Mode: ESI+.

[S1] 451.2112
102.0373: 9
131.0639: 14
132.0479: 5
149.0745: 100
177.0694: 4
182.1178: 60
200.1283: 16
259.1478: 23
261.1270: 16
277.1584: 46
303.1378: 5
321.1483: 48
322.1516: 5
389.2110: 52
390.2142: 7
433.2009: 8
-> Tentative formulas, best first: C19H35N2O8S+, score 0.60. If right, neutral C19H34N2O8S, [M+H]+. Assuming C19H35N2O8S+: peaks explained: 433.2009 C19H33N2O7S+, 389.2110 C18H33N2O5S+, 321.1483 C13H25N2O5S+, 303.1378 C13H23N2O4S+, 277.1584 C12H25N2O3S+, 261.1270 C11H21N2O3S+, 259.1478 C12H23N2O2S+, 200.1283 C10H18NO3+, 182.1178 C10H16NO2+, 149.0745 C5H13N2OS+, 132.0479 C5H10NOS+, 131.0639 C5H11N2S+, 102.0373 C4H8NS+. Elutes at 160 s.

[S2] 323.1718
143.1069: 8 <C8H15O2+ (loss of C7H8N4O2)>
147.1171: 5 <C11H15+ (loss of C4H8N4O4)>
263.1395: 42 <C14H19N2O3+ (loss of CH4N2O)>
280.1659: 6 <C14H22N3O3+ (loss of HNCO)>
288.1347: 35 <C15H18N3O3+ (loss of H2O + NH3)>
306.1453: 100 <C15H20N3O4+ (loss of NH3)>
307.1488: 8
323.1724: 9 <precursor>
-> Best ion formula, uncertain: C15H23N4O4+. Confidence 0.87. Elutes at 165 s.

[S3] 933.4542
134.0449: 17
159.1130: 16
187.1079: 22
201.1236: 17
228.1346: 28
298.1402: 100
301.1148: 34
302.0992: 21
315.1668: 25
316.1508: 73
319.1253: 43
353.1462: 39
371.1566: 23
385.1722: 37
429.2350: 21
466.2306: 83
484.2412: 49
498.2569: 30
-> Small ions: 159.1130 C7H15N2O2+. Elutes at 160 s.

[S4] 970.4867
147.0766: 19 <C5H11N2O3+>
183.1494: 46 <C10H19N2O+>
200.1029: 11 <C8H14N3O3+>
211.1445: 27 <C11H19N2O2+>
282.1816: 22 <C14H24N3O3+>
297.1199: 10
315.1304: 33
333.1411: 21
383.1935: 16
388.0453: 11
397.2089: 47
410.2043: 12
411.1876: 13
428.2134: 11
525.2667: 15
543.2784: 100
544.2797: 11
952.4688: 11
-> Best ion formula, uncertain: C46H68N9O14+. This ion alone may not settle the call. Confidence 0.64. Elutes at 157 s.

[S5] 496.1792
114.0373: 8
136.0759: 10 <C8H10NO+>
149.0746: 14
176.0378: 6
190.0536: 10
197.1287: 6 <C10H17N2O2+>
207.1132: 22 <C11H15N2O2+>
208.1167: 5
235.1081: 8
237.0728: 6
243.1344: 16
261.0731: 14
261.0905: 5 <C18H13O2+>
295.0786: 4
324.1048: 6 <C13H19NNaO7+ (loss of C9H8N4)>
366.1158: 100 <C16H17N5NaO4+ (loss of C6H10O3)>
367.1188: 9
478.1686: 25 <C22H25N5NaO6+ (loss of H2O)>
-> Likely formula C22H27N5O7 ([M+Na]+, ion C22H27N5NaO7+). This ion alone may not settle the call. Confidence 0.76. Elutes at 152 s.

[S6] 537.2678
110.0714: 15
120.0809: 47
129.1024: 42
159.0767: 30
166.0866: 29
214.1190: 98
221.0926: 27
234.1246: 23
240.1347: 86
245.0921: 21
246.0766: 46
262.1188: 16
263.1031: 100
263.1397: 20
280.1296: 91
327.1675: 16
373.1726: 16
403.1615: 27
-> Small ions: 129.1024 C6H13N2O+, 120.0809 C8H10N+. Commonly read as 120.0809 (phenylalanine immonium), though other structures fit. Elutes at 147 s.

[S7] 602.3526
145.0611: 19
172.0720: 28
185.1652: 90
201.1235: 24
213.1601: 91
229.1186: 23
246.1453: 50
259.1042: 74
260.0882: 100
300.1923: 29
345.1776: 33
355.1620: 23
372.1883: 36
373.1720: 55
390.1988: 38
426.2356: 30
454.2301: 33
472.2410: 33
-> Unknown. Elutes at 148 s.

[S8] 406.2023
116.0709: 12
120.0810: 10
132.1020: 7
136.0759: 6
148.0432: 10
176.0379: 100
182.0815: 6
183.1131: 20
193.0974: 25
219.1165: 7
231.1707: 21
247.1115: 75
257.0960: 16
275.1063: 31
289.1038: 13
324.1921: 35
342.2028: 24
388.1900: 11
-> Small ions: 136.0759 C8H10NO+, 132.1020 C6H14NO2+, 120.0810 C8H10N+, 116.0709 C5H10NO2+. Elutes at 162 s.

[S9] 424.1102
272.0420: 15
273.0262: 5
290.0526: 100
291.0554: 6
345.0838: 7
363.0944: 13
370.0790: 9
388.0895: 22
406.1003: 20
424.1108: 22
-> Losses from the precursor: H2O to 406.1003, 2 H2O to 388.0895. Tentative formulas, best first: C19H17F3N3O5+, score 0.21. Elutes at 137 s.

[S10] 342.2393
116.0708: 14 <C5H10NO2+>
129.1023: 10 <C6H13N2O+>
142.1229: 100 <C8H16NO+>
150.1281: 90 <C10H16N+ (loss of C7H16N2O4)>
155.1182: 12 <C8H15N2O+ (loss of C9H17NO3)>
156.1023: 34 <C8H14NO2+ (loss of C9H18N2O2)>
164.0344: 9 <C8H6NO3+ (loss of C9H26N2O)>
170.1544: 26 <C10H20NO+ (loss of C7H12N2O3)>
173.1288: 92 <C8H17N2O2+ (loss of C9H15NO2)>
183.1496: 10 <C10H19N2O+ (loss of C7H13NO3)>
197.1651: 10 <C11H21N2O+ (loss of C6H11NO3)>
213.9995: 41
227.1183: 8
255.1134: 10
306.1171: 10
306.2181: 14 <C17H28N3O2+ (loss of 2 H2O)>
324.2288: 74 <C17H30N3O3+ (loss of H2O)>
342.2395: 95 <precursor>
-> Likely formula C17H31N3O4 ([M+H]+, ion C17H32N3O4+). Confidence 0.83. Elutes at 171 s.

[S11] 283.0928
102.0550: 14 <C4H8NO2+ (loss of C8H7NO4)>
120.0655: 8 <C4H10NO3+ (loss of C8H5NO3)>
136.0393: 43 <C7H6NO2+ (loss of C5H9NO4)>
154.0499: 10 <C7H8NO3+ (loss of C5H7NO3)>
164.0342: 100 <C8H6NO3+ (loss of C4H9NO3)>
165.0375: 4
182.0448: 18 <C8H8NO4+ (loss of C4H7NO2)>
237.0870: 15 <C11H13N2O4+ (loss of CH2O2)>
265.0819: 7 <C12H13N2O5+ (loss of H2O)>
-> Tentatively N-(3-formamido-2-hydroxybenzoyl)-l-threonine, CC(O)C(NC(=O)c1cccc(NC=O)c1O)C(=O)O or a related isomer (C12H14N2O6, [M+H]+). Class: Benzene and substituted derivatives. Confidence 0.50. Elutes at 135 s.
Candidates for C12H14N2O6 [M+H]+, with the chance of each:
  39% N-(3-formamido-2-hydroxybenzoyl)-l-threonine, CC(O)C(NC(=O)c1cccc(NC=O)c1O)C(=O)O
  5% COC(=O)C(CO)NC(=O)c1cccc(NC=O)c1O
  4% CC(OC(=O)c1cccc(NC=O)c1O)C(N)C(=O)O (in silico)
  52% not listed

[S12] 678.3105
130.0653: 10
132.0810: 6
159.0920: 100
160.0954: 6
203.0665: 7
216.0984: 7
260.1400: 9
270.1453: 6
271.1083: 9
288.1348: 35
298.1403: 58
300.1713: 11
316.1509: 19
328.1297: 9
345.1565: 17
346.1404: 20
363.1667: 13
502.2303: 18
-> Small ions: 159.0920 C10H11N2+, 132.0810 C9H10N+, 130.0653 C9H8N+. Commonly read as 159.0920 (tryptophan immonium), though other structures fit. Elutes at 169 s.

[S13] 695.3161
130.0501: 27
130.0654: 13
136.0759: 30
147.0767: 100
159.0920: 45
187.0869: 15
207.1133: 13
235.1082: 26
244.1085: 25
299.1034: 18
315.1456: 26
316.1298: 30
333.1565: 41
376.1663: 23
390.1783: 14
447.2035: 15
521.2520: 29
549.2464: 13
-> Small ions: 159.0920 C10H11N2+, 136.0759 C8H10NO+, 130.0654 C9H8N+, 130.0501 C5H8NO3+. Commonly read as 159.0920 (tryptophan immonium), 136.0759 (tyrosine immonium), though other structures fit. Elutes at 141 s.

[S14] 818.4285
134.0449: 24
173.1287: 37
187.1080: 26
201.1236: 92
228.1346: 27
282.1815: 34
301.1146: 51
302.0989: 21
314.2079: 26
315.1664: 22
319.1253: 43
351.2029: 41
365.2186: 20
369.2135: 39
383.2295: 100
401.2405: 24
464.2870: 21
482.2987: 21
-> Not annotated. Elutes at 156 s.

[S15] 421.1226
142.0477: 5 <C4H9NNaO3+>
186.0165: 15 <C8H5NNaO3+>
240.0846: 10 <C9H15NNaO5+ (loss of C8H7NO4)>
258.0953: 100 <C9H17NNaO6+ (loss of C8H5NO3)>
259.0987: 5
305.0749: 7 <C12H14N2NaO6+ (loss of C5H8O3)>
393.1275: 10 <C16H22N2NaO8+ (loss of CO)>
403.1119: 5 <C17H20N2NaO8+ (loss of H2O)>
421.1226: 62 <precursor>
-> Likely formula C17H22N2O9 ([M+Na]+, ion C17H22N2NaO9+). This ion alone may not settle the call. Confidence 0.81. Elutes at 173 s.

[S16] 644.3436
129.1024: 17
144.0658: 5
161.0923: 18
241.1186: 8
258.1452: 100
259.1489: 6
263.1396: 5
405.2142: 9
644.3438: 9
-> Small ions: 144.0658 C6H10NO3+, 129.1024 C6H13N2O+. Elutes at 155 s.

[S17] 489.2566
120.0811: 14 <C8H10N+>
129.1024: 14 <C6H13N2O+>
136.0761: 12 <C8H10NO+>
148.0607: 38 <C5H10NO4+>
159.1132: 14 <C7H15N2O2+>
183.1132: 10 <C9H15N2O2+>
185.1653: 16 <C10H21N2O+>
187.1081: 27 <C8H15N2O3+>
201.1237: 38 <C9H17N2O3+>
213.1603: 19 <C11H21N2O2+>
215.1398: 11 <C10H19N2O3+>
229.1188: 70 <C10H17N2O4+>
243.1345: 18 <C11H19N2O4+>
245.1138: 35 <C10H17N2O5+>
246.1174: 33
261.1451: 100 <C11H21N2O5+>
282.1820: 20 <C14H24N3O3+>
296.1975: 9 <C15H26N3O3+ (loss of C6H11NO6)>
-> Best ion formula, uncertain: C21H37N4O9+. Confidence 0.58. Elutes at 133 s.

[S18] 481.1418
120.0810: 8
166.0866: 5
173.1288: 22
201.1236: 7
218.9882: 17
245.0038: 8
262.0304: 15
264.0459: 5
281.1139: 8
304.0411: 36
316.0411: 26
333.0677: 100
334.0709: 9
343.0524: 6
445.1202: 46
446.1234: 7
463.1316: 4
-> Losses from the precursor: 2 H2O to 445.1202. Small ions: 120.0810 C8H10N+. Elutes at 172 s.

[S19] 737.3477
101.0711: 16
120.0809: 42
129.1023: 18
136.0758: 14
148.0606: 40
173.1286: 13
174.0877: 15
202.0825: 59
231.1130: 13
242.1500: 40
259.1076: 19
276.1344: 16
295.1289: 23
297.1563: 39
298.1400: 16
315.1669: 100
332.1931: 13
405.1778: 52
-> Small ions: 173.1286 C8H17N2O2+, 136.0758 C8H10NO+, 129.1023 C6H13N2O+, 120.0809 C8H10N+, 101.0711 C4H9N2O+. Commonly read as 120.0809 (phenylalanine immonium), though other structures fit. Elutes at 156 s.

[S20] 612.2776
101.0711: 13 <C4H9N2O+>
110.0715: 7 <C5H8N3+>
120.0810: 100 <C8H10N+>
129.1026: 13 <C6H13N2O+>
136.0759: 15 <C8H10NO+>
165.1025: 13 <C9H13N2O+>
177.1026: 13 <C10H13N2O+>
205.0975: 23 <C11H13N2O2+>
227.0663: 10
243.1094: 33 <C9H15N4O4+>
244.0932: 25
261.1189: 11 <C9H17N4O5+>
276.1348: 38 <C14H18N3O3+>
307.1446: 7 <C19H19N2O2+>
333.1562: 8
352.1661: 15 <C20H22N3O3+>
369.1938: 13
391.1616: 7 <C18H23N4O6+>
-> Likely formula C29H37N7O8 ([M+H]+, ion C29H38N7O8+). Confidence 0.76. Elutes at 157 s.

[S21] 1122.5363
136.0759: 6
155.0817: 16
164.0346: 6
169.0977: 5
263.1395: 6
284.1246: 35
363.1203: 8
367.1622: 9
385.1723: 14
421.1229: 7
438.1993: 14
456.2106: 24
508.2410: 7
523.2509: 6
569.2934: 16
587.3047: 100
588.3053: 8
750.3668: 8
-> Small ions: 155.0817 C7H11N2O2+, 136.0759 C8H10NO+. Elutes at 174 s.

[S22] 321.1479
102.0374: 14 <C4H8NS+>
111.0806: 6 <C7H11O+>
120.0810: 9 <C8H10N+>
131.0640: 16 <C5H11N2S+ (loss of C8H14O5)>
132.0480: 9 <C5H10NOS+ (loss of C8H15NO4)>
149.0746: 100 <C5H13N2OS+ (loss of C8H12O4)>
159.0921: 13 <C10H11N2+ (loss of C3H14O5S)>
180.0294: 6
182.1179: 68 <C10H16NO2+ (loss of C3H9NO3S)>
187.0872: 8 <C11H11N2O+ (loss of C2H14O4S)>
188.0709: 26 <C11H10NO2+ (loss of C2H15NO3S)>
200.1283: 11 <C10H18NO3+ (loss of C3H7NO2S)>
205.0976: 16 <C11H13N2O2+ (loss of C2H12O3S)>
259.1475: 13 <C12H23N2O2S+ (loss of CH2O3)>
277.1586: 16 <C12H25N2O3S+ (loss of CO2)>
289.1552: 6
302.1024: 6
321.1478: 15 <precursor>
-> Best ion formula, uncertain: C13H25N2O5S+. Confidence 0.83. Elutes at 161 s.

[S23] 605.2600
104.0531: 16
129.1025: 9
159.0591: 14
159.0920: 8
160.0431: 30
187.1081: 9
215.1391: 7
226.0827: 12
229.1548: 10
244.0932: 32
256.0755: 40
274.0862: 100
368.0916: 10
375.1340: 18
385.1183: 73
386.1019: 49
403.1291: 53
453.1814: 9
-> Small ions: 159.0920 C10H11N2+, 129.1025 C6H13N2O+. Elutes at 171 s.

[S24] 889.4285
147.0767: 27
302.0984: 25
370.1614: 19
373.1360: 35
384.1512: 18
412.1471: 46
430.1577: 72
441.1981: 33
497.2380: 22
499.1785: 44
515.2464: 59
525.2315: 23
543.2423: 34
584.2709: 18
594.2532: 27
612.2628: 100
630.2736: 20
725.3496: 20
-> Small ions: 147.0767 C5H11N2O3+. Elutes at 159 s.

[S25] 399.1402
136.0394: 34 <C7H6NO2+>
154.0500: 8 <C7H8NO3+>
164.0344: 100 <C8H6NO3+>
165.0377: 5
182.0450: 20 <C8H8NO4+>
237.0872: 11 <C11H13N2O4+ (loss of C6H10O5)>
265.0822: 4 <C12H13N2O5+ (loss of C5H10O4)>
-> Likely formula C17H22N2O9 ([M+H]+, ion C17H23N2O9+). Confidence 0.87. Elutes at 160 s.

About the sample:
Sample origin: Streptomyces sp.
Instrument: Q Exactive
Sample metadata: time: 14 days; material: culture extract; method: C18 reversed phase, positive mode DDA, Q Exactive; medium: ISP-2 agar; extract: methanol
Data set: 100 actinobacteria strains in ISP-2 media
